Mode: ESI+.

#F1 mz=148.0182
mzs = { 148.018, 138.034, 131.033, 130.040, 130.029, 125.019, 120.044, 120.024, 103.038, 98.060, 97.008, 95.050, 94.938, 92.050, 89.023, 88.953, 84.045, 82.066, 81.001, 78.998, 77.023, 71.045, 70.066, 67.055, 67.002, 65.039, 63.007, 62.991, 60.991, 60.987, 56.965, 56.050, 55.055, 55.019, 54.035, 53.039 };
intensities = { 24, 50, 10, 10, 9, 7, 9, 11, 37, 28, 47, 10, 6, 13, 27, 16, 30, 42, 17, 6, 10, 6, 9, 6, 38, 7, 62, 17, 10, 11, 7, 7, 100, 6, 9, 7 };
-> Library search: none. No formula scored well. Mass differences fit CO to 120.024. Small ions: 84.045 C4H6NO+, 67.055 C5H7+, 65.039 C5H5+, 56.050 C3H6N+, 55.055 C4H7+, 55.019 C3H3O+, 54.035 C3H4N+, 53.039 C4H5+. Retention time: 264 s.

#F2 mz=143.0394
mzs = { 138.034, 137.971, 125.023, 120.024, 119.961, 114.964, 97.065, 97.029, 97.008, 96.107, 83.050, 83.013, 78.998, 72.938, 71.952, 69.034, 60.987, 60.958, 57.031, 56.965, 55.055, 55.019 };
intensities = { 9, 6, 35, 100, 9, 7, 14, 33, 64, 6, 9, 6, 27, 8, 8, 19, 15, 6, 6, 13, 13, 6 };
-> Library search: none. No formula scored well. Small ions: 97.065 C6H9O+, 83.050 C5H7O+, 69.034 C4H5O+, 55.055 C4H7+. Retention time: 266 s.

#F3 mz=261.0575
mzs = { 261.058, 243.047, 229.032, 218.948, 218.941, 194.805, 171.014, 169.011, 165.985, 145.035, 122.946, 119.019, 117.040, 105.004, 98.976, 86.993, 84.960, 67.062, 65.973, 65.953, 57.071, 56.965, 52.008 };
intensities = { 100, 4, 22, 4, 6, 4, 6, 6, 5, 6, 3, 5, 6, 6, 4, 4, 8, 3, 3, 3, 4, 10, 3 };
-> Ion formula probably C8H14NaO8+. A better scan would help confirm this. Retention time: 265 s.

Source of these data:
Sample origin: Arabidopsis thaliana
MS platform: Q Exactive
This injection: treatment: wounding; method: C18 reverse phase, positive ESI, Q Exactive; setting: ambient light; material: leaves; time: 1 h after wounding; genotype: sulfotransferase 2a mutant; extract: methanol-water (1:1)
Dataset: Athaliana WT mutant 0-6h positive mode
